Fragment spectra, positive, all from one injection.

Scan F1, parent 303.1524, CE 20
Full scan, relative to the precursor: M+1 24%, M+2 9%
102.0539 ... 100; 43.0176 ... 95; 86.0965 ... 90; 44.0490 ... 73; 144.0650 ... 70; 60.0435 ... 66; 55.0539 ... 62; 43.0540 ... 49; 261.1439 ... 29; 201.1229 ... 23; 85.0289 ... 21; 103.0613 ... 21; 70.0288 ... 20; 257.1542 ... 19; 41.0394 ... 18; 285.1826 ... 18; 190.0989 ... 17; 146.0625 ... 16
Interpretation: Ion formula probably C13H23N2O6+. Confidence 0.81. tR 464 s.
Peak assignments: 43.0176: C2H3O+; 43.0540: C3H7+; 44.0490: C2H6N+; 55.0539: C4H7+; 60.0435: C2H6NO+; 70.0288: C3H4NO+; 86.0965: C5H12N+; 102.0539: C4H8NO2+; 144.0650: C6H10NO3+
Chance of each structure for C13H22N2O6 [M+H]+: CC(=O)NC(CCC(=O)NC(CC(C)C)C(=O)O)C(=O)O (in silico): 0.08; CC(=O)NC(CCC(=O)O)C(=O)NC(CC(C)C)C(=O)O (in silico): 0.06; none of these: 0.86

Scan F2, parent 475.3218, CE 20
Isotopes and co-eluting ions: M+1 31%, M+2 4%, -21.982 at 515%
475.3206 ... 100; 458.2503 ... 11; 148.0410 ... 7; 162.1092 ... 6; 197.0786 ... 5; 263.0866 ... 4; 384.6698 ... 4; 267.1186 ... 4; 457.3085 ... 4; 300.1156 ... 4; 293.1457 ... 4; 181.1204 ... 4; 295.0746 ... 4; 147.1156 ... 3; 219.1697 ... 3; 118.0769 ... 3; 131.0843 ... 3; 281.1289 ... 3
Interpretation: By mass alone: 147.1156 C11H15+, 131.0843 C10H11+. Formula: undetermined. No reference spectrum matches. tR 461 s.

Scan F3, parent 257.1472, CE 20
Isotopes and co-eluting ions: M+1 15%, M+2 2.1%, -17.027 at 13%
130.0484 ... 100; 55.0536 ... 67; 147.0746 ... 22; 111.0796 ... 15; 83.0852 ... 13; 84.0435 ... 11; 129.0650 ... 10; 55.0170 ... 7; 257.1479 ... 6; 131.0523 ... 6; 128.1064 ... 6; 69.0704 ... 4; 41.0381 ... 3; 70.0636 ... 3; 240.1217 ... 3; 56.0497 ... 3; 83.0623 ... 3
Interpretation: Ion C12H21N2O4+, likely [M+H]+ of C12H20N2O4; structure open. Class: Carboxylic acids and derivatives. Confidence 0.72. tR 463 s.
Peak assignments: 55.0170: C3H3O+; 55.0536: C4H7+; 69.0704: C5H9+; 83.0852: C6H11+; 84.0435: C4H6NO+; 111.0796: C7H11O+; 128.1064: C7H14NO+; 129.0650: C5H9N2O2+; 130.0484: C5H8NO3+; 147.0746: C5H11N2O3+; 257.1479: C12H21N2O4+ precursor
Chance of each structure for C12H20N2O4 [M+H]+: N(2)-[(2E)-3-methylhex-2-enoyl]-glutamine, CCCC(C)=CC(=O)NC(CCC(N)=O)C(=O)O: 0.17; 5-amino-2-(hept-2-enoylamino)-5-oxopentanoic acid, CCCCC=CC(=O)NC(CCC(N)=O)C(=O)O (in silico): 0.06; none of these: 0.77

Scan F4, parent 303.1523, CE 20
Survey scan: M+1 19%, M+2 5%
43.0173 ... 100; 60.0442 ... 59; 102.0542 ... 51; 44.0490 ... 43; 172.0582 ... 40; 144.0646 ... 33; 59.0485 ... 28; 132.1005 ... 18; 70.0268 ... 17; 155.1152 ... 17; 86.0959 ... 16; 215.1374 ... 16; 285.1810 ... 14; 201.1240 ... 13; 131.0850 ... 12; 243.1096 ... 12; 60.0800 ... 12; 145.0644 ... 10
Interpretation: Ion formula probably C13H23N2O6+. A better scan would help confirm this. Confidence 0.80. tR 462 s.
Peak assignments: 43.0173: C2H3O+; 44.0490: C2H6N+; 59.0485: C3H7O+; 60.0442: C2H6NO+; 60.0800: C3H10N+; 86.0959: C5H12N+; 102.0542: C4H8NO2+; 131.0850: C10H11+; 132.1005: C6H14NO2+; 144.0646: C6H10NO3+; 145.0644: C10H9O+; 172.0582: C7H10NO4+; 215.1374: C10H19N2O3+ (loss of C3H4O3)
Chance of each structure for C13H22N2O6 [M+H]+: CC(=O)NC(CCC(=O)NC(CC(C)C)C(=O)O)C(=O)O (in silico): 0.06; CC(=O)NC(CCC(=O)O)C(=O)NC(CC(C)C)C(=O)O (in silico): 0.04; none of these: 0.90

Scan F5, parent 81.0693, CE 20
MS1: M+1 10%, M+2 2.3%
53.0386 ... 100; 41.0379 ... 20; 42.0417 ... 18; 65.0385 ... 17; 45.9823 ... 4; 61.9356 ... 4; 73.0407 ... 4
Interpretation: Ion formula probably C6H9+. Confidence 0.58. tR 462 s.
Peak assignments: 41.0379: C3H5+ (loss of C3H4); 53.0386: C4H5+ (loss of C2H4); 65.0385: C5H5+ (loss of CH4)

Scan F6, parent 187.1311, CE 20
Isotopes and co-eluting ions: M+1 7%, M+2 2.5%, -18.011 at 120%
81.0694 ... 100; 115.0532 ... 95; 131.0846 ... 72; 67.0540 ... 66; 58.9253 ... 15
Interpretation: Ion C10H19O3+, likely [M+H]+ of C10H18O3; structure open. tR 461 s.

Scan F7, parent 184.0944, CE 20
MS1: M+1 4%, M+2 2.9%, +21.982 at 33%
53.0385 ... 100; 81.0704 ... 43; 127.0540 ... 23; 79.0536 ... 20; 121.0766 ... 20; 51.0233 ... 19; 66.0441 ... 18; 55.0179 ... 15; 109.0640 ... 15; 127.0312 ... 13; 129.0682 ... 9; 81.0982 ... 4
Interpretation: Ion formula probably C9H14NO3+. Confidence 0.85. tR 462 s.
Peak assignments: 51.0233: C4H3+; 53.0385: C4H5+; 55.0179: C3H3O+; 79.0536: C6H7+; 109.0640: C7H9O+ (loss of C2H5NO2)

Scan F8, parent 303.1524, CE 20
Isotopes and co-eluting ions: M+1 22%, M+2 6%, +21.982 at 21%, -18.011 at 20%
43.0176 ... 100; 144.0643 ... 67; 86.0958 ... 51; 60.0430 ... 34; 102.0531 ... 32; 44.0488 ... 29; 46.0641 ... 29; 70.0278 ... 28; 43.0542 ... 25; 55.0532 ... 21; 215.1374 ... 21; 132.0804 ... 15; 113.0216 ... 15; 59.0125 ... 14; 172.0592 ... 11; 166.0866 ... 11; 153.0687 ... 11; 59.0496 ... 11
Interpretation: Ion formula probably C13H23N2O6+. A better scan would help confirm this. Confidence 0.80. tR 463 s.
Peak assignments: 43.0176: C2H3O+; 43.0542: C3H7+; 44.0488: C2H6N+; 46.0641: C2H8N+; 55.0532: C4H7+; 59.0125: C2H3O2+; 59.0496: C3H7O+; 60.0430: C2H6NO+; 70.0278: C3H4NO+; 86.0958: C5H12N+; 113.0216: C5H5O3+; 132.0804: C9H10N+; 144.0643: C6H10NO3+; 153.0687: C12H9+; 172.0592: C7H10NO4+; 215.1374: C10H19N2O3+ (loss of C3H4O3)
Chance of each structure for C13H22N2O6 [M+H]+: CC(=O)NC(CCC(=O)NC(CC(C)C)C(=O)O)C(=O)O (in silico): 0.06; CC(=O)NC(CCC(=O)O)C(=O)NC(CC(C)C)C(=O)O (in silico): 0.04; none of these: 0.90

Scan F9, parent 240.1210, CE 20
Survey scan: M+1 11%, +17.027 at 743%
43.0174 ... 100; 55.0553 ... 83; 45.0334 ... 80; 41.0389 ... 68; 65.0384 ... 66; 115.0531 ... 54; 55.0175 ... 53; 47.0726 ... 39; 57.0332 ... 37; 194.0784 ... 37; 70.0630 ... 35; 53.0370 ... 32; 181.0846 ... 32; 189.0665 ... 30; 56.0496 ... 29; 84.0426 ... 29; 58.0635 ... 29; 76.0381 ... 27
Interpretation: Ion formula probably C12H18NO4+. A better scan would help confirm this. Confidence 0.77. tR 463 s.
Peak assignments: 41.0389: C3H5+; 43.0174: C2H3O+; 45.0334: C2H5O+; 55.0175: C3H3O+; 56.0496: C3H6N+; 57.0332: C3H5O+; 65.0384: C5H5+; 76.0381: C2H6NO2+; 115.0531: C9H7+; 181.0846: C10H13O3+ (loss of C2H5NO)

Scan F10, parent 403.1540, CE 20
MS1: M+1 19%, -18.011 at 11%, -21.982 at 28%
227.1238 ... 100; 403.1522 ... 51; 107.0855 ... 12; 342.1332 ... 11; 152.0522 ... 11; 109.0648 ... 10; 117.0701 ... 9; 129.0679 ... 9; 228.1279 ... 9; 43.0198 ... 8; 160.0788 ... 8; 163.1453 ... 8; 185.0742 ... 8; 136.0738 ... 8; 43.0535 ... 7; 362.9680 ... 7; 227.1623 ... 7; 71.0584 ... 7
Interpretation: Ion formula probably C16H28NaO10+. Confidence 0.78. tR 461 s.
Peak assignments: 43.0535: C3H7+; 107.0855: C8H11+; 109.0648: C7H9O+; 227.1238: C10H20NaO4+; 227.1623: C13H23O3+; 403.1522: C16H28NaO10+ precursor

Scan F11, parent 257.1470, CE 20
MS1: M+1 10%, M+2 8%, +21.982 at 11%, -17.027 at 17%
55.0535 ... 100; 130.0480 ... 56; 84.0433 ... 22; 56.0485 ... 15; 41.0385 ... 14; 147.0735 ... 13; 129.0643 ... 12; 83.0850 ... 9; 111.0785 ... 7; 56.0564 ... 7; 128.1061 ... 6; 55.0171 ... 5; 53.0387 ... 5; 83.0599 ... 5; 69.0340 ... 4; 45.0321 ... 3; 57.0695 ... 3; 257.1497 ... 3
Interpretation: Ion C12H21N2O4+, likely [M+H]+ of C12H20N2O4; structure open. Class: Carboxylic acids and derivatives. Confidence 0.86. tR 461 s.
Peak assignments: 41.0385: C3H5+; 53.0387: C4H5+; 55.0171: C3H3O+; 55.0535: C4H7+; 56.0485: C3H6N+; 83.0599: C4H7N2+; 83.0850: C6H11+; 84.0433: C4H6NO+; 128.1061: C7H14NO+; 129.0643: C5H9N2O2+; 130.0480: C5H8NO3+; 257.1497: C12H21N2O4+ precursor
Chance of each structure for C12H20N2O4 [M+H]+: N(2)-[(2E)-3-methylhex-2-enoyl]-glutamine, CCCC(C)=CC(=O)NC(CCC(N)=O)C(=O)O: 0.13; 5-amino-2-(hept-2-enoylamino)-5-oxopentanoic acid, CCCCC=CC(=O)NC(CCC(N)=O)C(=O)O (in silico): 0.08; none of these: 0.79

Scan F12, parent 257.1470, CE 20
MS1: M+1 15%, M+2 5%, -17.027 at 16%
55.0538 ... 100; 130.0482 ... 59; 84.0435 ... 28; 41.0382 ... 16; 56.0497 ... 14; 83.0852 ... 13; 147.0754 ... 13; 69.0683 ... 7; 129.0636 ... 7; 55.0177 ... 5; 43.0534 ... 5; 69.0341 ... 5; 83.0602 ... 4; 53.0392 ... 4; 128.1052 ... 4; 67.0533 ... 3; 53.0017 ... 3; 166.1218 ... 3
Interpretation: Ion C12H21N2O4+, likely [M+H]+ of C12H20N2O4; structure open. Class: Carboxylic acids and derivatives. Confidence 0.86. tR 462 s.
Peak assignments: 41.0382: C3H5+; 43.0534: C3H7+; 55.0177: C3H3O+; 55.0538: C4H7+; 56.0497: C3H6N+; 83.0602: C4H7N2+; 83.0852: C6H11+; 84.0435: C4H6NO+; 130.0482: C5H8NO3+; 147.0754: C5H11N2O3+
Chance of each structure for C12H20N2O4 [M+H]+: N(2)-[(2E)-3-methylhex-2-enoyl]-glutamine, CCCC(C)=CC(=O)NC(CCC(N)=O)C(=O)O: 0.13; 5-amino-2-(hept-2-enoylamino)-5-oxopentanoic acid, CCCCC=CC(=O)NC(CCC(N)=O)C(=O)O (in silico): 0.08; none of these: 0.79

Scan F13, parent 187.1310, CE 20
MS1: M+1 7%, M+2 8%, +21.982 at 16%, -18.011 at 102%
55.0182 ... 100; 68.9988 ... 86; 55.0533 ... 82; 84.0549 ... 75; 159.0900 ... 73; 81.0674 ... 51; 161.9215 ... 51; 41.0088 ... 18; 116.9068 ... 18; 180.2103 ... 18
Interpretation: Ion formula probably C10H19O3+. Much of the strong signal is not assigned to this ion. tR 461 s.

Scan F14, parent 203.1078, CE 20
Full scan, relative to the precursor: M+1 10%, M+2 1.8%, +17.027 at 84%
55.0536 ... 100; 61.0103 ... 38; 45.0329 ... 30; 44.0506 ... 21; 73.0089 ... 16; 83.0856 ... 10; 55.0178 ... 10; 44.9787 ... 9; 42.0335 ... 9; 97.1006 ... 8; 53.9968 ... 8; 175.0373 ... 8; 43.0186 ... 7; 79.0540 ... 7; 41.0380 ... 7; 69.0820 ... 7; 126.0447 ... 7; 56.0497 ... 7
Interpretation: By mass alone: 97.1006 C7H13+, 79.0540 C6H7+, 55.0536 C4H7+, 55.0178 C3H3O+, 45.0329 C2H5O+, 41.0380 C3H5+. Formula: undetermined. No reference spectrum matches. tR 463 s.

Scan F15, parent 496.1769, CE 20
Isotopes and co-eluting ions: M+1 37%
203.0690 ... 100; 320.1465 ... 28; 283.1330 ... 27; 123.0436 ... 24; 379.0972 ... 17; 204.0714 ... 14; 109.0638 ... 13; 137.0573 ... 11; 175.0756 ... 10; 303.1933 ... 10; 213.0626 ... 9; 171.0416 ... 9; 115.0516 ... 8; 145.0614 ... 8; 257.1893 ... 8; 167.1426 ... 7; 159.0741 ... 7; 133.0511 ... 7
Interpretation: Ion formula probably C23H30NO11+. Confidence 0.54. tR 461 s.
Peak assignments: 109.0638: C7H9O+; 123.0436: C7H7O2+; 167.1426: C11H19O+; 203.0690: C12H11O3+; 283.1330: C21H17N+•; 303.1933: C19H27O3+; 320.1465: C17H22NO5+

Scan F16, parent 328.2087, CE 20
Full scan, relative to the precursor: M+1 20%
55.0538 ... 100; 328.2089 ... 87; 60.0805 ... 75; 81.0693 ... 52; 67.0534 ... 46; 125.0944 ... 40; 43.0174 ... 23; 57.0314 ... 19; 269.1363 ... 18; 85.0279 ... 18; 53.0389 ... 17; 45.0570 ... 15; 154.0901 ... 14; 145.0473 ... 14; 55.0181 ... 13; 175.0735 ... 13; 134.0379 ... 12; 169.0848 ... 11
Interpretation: Ion formula probably C17H30NO5+. Confidence 0.57. tR 462 s.
Peak assignments: 43.0174: C2H3O+; 53.0389: C4H5+; 55.0181: C3H3O+; 55.0538: C4H7+; 60.0805: C3H10N+; 67.0534: C5H7+; 81.0693: C6H9+; 85.0279: C4H5O2+; 125.0944: C8H13O+; 169.0848: C9H13O3+; 175.0735: C11H11O2+; 269.1363: C14H21O5+ (loss of C3H9N); 328.2089: C17H30NO5+ precursor

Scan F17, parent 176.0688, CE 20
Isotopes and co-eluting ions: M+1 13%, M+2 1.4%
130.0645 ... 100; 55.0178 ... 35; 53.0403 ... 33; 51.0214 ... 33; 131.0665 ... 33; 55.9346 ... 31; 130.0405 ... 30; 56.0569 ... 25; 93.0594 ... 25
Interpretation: Ion C10H10NO2+, likely [M+H]+ of C10H9NO2; structure open. tR 463 s.

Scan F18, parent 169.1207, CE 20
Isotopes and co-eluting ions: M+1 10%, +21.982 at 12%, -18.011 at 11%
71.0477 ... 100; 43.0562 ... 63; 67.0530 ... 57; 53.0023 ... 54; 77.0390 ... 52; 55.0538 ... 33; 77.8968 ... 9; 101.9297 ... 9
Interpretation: Ion formula probably C10H17O2+. Confidence 0.84. tR 461 s.
Peak assignments: 53.0023: C3HO+; 55.0538: C4H7+; 67.0530: C5H7+; 71.0477: C4H7O+ (loss of C6H10O); 77.0390: C6H5+ (loss of C4H12O2)

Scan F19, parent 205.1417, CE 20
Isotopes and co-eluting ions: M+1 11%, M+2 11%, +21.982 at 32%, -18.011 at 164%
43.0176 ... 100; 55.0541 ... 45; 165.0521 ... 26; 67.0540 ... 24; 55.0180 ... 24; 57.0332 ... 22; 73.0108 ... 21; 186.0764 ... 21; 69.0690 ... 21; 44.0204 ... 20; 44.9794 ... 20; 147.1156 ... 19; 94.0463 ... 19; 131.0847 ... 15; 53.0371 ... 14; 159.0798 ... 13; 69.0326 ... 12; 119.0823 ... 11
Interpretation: Ion formula probably C10H21O4+. Confidence 0.80. tR 462 s.
Peak assignments: 43.0176: C2H3O+; 55.0180: C3H3O+; 55.0541: C4H7+; 57.0332: C3H5O+; 67.0540: C5H7+; 69.0326: C4H5O+; 69.0690: C5H9+

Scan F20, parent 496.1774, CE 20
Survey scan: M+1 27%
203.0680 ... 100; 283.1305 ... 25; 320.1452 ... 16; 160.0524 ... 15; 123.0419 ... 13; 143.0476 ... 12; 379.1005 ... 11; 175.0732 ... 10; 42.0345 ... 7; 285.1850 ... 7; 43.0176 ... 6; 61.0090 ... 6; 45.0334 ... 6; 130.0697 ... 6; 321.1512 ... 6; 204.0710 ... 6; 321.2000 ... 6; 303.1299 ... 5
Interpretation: Ion formula probably C23H30NO11+. A better scan would help confirm this. Confidence 0.72. tR 462 s.
Peak assignments: 42.0345: C2H4N+; 43.0176: C2H3O+; 45.0334: C2H5O+; 143.0476: C10H7O+; 175.0732: C11H11O2+; 203.0680: C12H11O3+; 283.1305: C18H19O3+; 379.1005: C18H19O9+

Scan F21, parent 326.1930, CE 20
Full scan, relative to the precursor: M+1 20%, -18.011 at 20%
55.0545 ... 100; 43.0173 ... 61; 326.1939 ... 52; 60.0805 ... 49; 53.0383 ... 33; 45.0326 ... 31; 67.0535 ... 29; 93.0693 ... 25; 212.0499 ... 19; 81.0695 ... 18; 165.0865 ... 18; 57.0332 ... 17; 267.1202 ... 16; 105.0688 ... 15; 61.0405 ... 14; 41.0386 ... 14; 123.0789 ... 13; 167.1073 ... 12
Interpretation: Ion formula probably C17H28NO5+. Confidence 0.57. tR 460 s.
Peak assignments: 41.0386: C3H5+; 43.0173: C2H3O+; 45.0326: C2H5O+; 53.0383: C4H5+; 55.0545: C4H7+; 57.0332: C3H5O+; 60.0805: C3H10N+; 67.0535: C5H7+; 81.0695: C6H9+; 93.0693: C7H9+; 105.0688: C8H9+; 123.0789: C8H11O+; 267.1202: C14H19O5+ (loss of C3H9N); 326.1939: C17H28NO5+ precursor

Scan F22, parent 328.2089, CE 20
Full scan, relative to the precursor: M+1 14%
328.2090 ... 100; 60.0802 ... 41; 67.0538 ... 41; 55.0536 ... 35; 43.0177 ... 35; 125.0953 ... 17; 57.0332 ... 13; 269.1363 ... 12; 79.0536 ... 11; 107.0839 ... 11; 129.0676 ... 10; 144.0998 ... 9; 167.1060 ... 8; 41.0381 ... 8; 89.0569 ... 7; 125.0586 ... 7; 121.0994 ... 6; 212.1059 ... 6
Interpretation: The ion is C17H30NO5+. A better scan would help confirm this. Confidence 0.97. tR 463 s.
Peak assignments: 41.0381: C3H5+; 43.0177: C2H3O+; 55.0536: C4H7+; 57.0332: C3H5O+; 60.0802: C3H10N+; 67.0538: C5H7+; 79.0536: C6H7+; 107.0839: C8H11+; 121.0994: C9H13+; 125.0586: C7H9O2+; 125.0953: C8H13O+; 167.1060: C10H15O2+; 212.1059: C14H14NO+; 269.1363: C14H21O5+ (loss of C3H9N); 328.2090: C17H30NO5+ precursor

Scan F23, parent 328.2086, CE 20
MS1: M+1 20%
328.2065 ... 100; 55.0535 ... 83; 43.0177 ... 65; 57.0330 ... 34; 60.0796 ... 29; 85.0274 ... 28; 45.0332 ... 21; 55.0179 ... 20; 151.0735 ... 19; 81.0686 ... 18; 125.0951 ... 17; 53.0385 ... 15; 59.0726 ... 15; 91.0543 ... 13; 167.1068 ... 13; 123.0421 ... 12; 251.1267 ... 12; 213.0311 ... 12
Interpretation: Candidate ion formulas, none certain: C17H30NO5+ (58% of fragment height). If C17H30NO5+: peaks explained: 251.1267 C14H19O4+, 151.0735 C9H11O2+, 125.0951 C8H13O+, 91.0543 C7H7+, 85.0274 C4H5O2+, 81.0686 C6H9+, 60.0796 C3H10N+, 57.0330 C3H5O+, 55.0535 C4H7+, 55.0179 C3H3O+, 53.0385 C4H5+, 45.0332 C2H5O+, 43.0177 C2H3O+. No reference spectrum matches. tR 461 s.

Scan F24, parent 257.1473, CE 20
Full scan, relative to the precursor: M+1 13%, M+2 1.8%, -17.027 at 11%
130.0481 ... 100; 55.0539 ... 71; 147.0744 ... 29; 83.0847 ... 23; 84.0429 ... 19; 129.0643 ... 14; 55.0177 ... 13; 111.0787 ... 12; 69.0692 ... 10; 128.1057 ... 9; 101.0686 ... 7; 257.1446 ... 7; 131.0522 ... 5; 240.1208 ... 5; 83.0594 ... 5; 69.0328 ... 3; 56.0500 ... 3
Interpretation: Ion formula probably C12H21N2O4+. A better scan would help confirm this. Confidence 0.79. tR 463 s.
Peak assignments: 55.0177: C3H3O+; 55.0539: C4H7+; 69.0692: C5H9+; 83.0594: C4H7N2+; 83.0847: C6H11+; 84.0429: C4H6NO+; 111.0787: C7H11O+; 128.1057: C7H14NO+; 129.0643: C5H9N2O2+; 130.0481: C5H8NO3+; 147.0744: C5H11N2O3+; 240.1208: C12H18NO4+ (loss of NH3)

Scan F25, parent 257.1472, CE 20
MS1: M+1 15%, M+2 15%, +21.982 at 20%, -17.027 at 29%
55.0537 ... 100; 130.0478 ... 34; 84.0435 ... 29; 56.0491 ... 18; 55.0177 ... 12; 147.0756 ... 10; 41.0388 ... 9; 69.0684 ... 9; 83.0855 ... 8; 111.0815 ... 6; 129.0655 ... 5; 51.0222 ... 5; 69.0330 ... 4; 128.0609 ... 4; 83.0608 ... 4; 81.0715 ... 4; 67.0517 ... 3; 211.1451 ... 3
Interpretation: Ion C12H21N2O4+, likely [M+H]+ of C12H20N2O4; structure open. Confidence 0.84. tR 461 s.
Peak assignments: 41.0388: C3H5+; 51.0222: C4H3+; 55.0177: C3H3O+; 55.0537: C4H7+; 56.0491: C3H6N+; 69.0330: C4H5O+; 69.0684: C5H9+; 83.0855: C6H11+; 84.0435: C4H6NO+; 129.0655: C5H9N2O2+; 147.0756: C5H11N2O3+
Chance of each structure for C12H20N2O4 [M+H]+: N(2)-[(2E)-3-methylhex-2-enoyl]-glutamine, CCCC(C)=CC(=O)NC(CCC(N)=O)C(=O)O: 0.13; 5-amino-2-(hept-2-enoylamino)-5-oxopentanoic acid, CCCCC=CC(=O)NC(CCC(N)=O)C(=O)O (in silico): 0.08; none of these: 0.79

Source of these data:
Source: Homo sapiens
MS platform: Bruker TIMS tof MS
Preparation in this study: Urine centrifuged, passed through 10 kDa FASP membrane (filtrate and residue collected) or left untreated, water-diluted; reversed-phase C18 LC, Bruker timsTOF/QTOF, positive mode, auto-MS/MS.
Material: urine
Extract: FASP residue (concentrate)
This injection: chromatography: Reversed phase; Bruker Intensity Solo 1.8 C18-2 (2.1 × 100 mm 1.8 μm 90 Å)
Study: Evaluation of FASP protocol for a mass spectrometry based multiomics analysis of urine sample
